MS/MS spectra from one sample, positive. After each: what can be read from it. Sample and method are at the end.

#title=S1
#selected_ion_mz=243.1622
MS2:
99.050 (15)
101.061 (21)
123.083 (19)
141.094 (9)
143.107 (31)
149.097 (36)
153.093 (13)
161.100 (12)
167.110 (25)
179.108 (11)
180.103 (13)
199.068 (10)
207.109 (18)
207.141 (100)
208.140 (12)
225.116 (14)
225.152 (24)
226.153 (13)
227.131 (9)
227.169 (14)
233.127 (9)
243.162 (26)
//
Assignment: C13H23O4+; most likely C13H22O4 as [M+H]+. No structure assigned. This scan alone may not settle the call. It comes off at 2.4 min.
Annotated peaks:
  m/z 101.061 C5H9O2+
  m/z 123.083 C8H11O+
  m/z 141.094 C8H13O2+
  m/z 143.107 C8H15O2+
  m/z 149.097 C10H13O+ (C3H10O3 lost)
  m/z 153.093 C9H13O2+ (C4H10O2 lost)
  m/z 167.110 C10H15O2+ (C3H8O2 lost)
  m/z 179.108 C11H15O2+ (C2H8O2 lost)
  m/z 207.141 C13H19O2+ (2 H2O lost)
  m/z 225.152 C13H21O3+ (H2O lost)
  m/z 227.131 C12H19O4+ (CH4 lost)
  m/z 243.162 C13H23O4+ precursor

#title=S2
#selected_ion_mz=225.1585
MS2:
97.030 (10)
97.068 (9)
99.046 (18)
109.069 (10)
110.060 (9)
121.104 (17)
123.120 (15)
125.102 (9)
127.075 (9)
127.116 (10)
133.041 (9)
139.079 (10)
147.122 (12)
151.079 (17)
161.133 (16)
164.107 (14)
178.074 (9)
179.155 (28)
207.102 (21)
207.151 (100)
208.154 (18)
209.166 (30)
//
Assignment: No confident match or formula. It comes off at 2.4 min.

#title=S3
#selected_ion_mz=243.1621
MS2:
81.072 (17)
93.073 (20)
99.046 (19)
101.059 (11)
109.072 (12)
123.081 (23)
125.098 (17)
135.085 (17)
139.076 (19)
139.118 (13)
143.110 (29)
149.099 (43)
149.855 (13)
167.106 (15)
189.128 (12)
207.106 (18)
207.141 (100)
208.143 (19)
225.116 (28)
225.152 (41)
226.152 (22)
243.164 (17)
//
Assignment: Ion formula probably C13H23O4+. It comes off at 2.4 min.
Annotated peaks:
  m/z 99.046 C5H7O2+
  m/z 101.059 C5H9O2+
  m/z 123.081 C8H11O+
  m/z 125.098 C8H13O+
  m/z 139.076 C8H11O2+
  m/z 149.099 C10H13O+ (C3H10O3 lost)
  m/z 189.128 C13H17O+ (3 H2O lost)
  m/z 207.141 C13H19O2+ (2 H2O lost)
  m/z 225.152 C13H21O3+ (H2O lost)
  m/z 243.164 C13H23O4+ precursor

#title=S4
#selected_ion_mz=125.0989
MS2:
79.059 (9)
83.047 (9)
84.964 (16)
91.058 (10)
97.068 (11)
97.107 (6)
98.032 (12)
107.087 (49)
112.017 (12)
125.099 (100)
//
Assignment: Precursor loses C2H4 to 97.068. Small ions: 107.087 C8H11+. It comes off at 2.4 min.

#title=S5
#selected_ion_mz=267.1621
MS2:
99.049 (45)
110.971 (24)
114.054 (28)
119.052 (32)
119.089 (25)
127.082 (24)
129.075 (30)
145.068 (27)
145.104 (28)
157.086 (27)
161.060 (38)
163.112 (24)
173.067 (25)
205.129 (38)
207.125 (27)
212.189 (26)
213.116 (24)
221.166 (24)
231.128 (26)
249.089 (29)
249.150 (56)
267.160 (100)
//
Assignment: Ion formula probably C15H23O4+. It comes off at 2.4 min.

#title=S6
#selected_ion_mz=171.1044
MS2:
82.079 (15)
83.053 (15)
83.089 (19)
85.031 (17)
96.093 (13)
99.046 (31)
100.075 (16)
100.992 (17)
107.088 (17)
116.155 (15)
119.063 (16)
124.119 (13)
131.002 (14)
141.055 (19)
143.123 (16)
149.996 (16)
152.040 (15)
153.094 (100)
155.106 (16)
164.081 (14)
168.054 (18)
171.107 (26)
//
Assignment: Ion formula C9H15O3+; adduct and structure open. This scan alone may not settle the call. It comes off at 2.4 min.

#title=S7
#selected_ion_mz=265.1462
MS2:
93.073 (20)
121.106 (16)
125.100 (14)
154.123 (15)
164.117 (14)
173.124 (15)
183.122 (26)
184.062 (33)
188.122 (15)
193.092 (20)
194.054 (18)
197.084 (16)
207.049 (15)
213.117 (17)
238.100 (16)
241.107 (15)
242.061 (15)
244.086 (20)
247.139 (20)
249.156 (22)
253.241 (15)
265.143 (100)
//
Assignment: Ion formula probably C15H21O4+. This scan alone may not settle the call. Some main peaks are unassigned, so the spectrum may be mixed. It comes off at 2.4 min.

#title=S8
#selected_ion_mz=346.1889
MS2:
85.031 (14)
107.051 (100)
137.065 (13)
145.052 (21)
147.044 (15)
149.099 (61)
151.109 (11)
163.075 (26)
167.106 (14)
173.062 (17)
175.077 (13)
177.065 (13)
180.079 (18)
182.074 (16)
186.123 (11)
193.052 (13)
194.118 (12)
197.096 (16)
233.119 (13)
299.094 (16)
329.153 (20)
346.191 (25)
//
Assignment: Small ions: 85.031 C4H5O2+. It comes off at 2.5 min.

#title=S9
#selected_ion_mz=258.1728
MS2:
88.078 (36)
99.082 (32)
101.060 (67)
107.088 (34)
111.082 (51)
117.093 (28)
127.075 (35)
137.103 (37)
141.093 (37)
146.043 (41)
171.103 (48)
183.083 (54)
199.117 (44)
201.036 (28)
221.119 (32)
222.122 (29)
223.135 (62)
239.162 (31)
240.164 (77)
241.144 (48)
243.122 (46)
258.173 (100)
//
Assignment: Ion formula probably C13H24NO4+. This spectrum alone may not be enough to confirm it. It comes off at 2.5 min.

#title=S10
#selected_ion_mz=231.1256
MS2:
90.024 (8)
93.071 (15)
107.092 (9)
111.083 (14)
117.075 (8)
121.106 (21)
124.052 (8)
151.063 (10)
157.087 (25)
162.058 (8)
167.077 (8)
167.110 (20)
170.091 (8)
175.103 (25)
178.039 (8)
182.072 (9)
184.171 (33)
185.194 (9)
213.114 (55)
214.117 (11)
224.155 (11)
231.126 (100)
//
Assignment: Ion formula probably C11H19O5+. It comes off at 2.6 min.

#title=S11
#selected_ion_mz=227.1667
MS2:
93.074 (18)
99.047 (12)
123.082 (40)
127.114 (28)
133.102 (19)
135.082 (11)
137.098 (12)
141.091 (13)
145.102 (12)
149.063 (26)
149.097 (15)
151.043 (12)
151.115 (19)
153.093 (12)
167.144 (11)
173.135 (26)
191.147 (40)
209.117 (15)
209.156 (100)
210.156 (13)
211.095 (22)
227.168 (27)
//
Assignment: Ion formula probably C13H23O3+. It comes off at 2.6 min.
Annotated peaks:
  m/z 123.082 C8H11O+
  m/z 127.114 C8H15O+
  m/z 133.102 C10H13+ (C3H10O3 lost)
  m/z 137.098 C9H13O+ (C4H10O2 lost)
  m/z 141.091 C8H13O2+ (C5H10O lost)
  m/z 145.102 C11H13+ (C2H10O3 lost)
  m/z 149.097 C10H13O+ (C3H10O2 lost)
  m/z 153.093 C9H13O2+ (C4H10O lost)
  m/z 167.144 C11H19O+ (C2H4O2 lost)
  m/z 173.135 C13H17+ (3 H2O lost)
  m/z 191.147 C13H19O+ (2 H2O lost)
  m/z 209.156 C13H21O2+ (H2O lost)
  m/z 227.168 C13H23O3+ precursor

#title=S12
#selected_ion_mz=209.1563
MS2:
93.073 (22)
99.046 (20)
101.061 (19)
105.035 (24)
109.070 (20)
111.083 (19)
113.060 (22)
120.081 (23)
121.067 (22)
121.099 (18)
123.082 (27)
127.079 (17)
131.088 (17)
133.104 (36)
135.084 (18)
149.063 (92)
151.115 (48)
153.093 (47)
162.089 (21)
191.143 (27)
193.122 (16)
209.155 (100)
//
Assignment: Precursor loses C4H8 to 153.093. Small ions: 151.115 C10H15O+. It comes off at 2.6 min.

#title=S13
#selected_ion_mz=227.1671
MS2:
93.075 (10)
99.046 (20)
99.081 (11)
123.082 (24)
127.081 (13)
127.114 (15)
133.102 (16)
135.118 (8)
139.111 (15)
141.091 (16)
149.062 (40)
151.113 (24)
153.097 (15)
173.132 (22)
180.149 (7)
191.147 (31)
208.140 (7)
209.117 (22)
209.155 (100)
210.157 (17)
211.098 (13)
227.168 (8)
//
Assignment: Ion formula probably C13H23O3+. It comes off at 2.6 min.
Annotated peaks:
  m/z 99.046 C5H7O2+
  m/z 99.081 C6H11O+
  m/z 123.082 C8H11O+
  m/z 127.114 C8H15O+
  m/z 133.102 C10H13+ (C3H10O3 lost)
  m/z 135.118 C10H15+ (C3H8O3 lost)
  m/z 141.091 C8H13O2+ (C5H10O lost)
  m/z 151.113 C10H15O+ (C3H8O2 lost)
  m/z 173.132 C13H17+ (3 H2O lost)
  m/z 209.155 C13H21O2+ (H2O lost)
  m/z 227.168 C13H23O3+ precursor

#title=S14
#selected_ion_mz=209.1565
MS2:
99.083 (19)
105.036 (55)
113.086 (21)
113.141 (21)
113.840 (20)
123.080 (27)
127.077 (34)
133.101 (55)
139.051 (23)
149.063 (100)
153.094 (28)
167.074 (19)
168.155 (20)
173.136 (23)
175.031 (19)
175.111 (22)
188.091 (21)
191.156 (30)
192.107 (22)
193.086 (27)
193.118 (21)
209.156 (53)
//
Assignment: Ion formula probably C13H21O2+. This scan alone may not settle the call. Some main peaks are unassigned, so the spectrum may be mixed. It comes off at 2.7 min.

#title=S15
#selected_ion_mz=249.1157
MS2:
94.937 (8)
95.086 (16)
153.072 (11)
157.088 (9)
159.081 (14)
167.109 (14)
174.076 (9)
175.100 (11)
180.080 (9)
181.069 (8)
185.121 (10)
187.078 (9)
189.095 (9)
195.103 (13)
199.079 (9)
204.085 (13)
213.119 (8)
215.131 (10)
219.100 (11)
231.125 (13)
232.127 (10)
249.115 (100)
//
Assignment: Ion formula probably C14H17O4+. This scan alone may not settle the call. It comes off at 2.7 min.

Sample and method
Organism or sample type: Homo sapiens
Acquired on: maXis
Preparation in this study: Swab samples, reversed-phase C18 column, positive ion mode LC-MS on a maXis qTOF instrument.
Method: C18 column, positive mode, maXis
Material: swab, mouth
Data set: Surferbiome Morocco
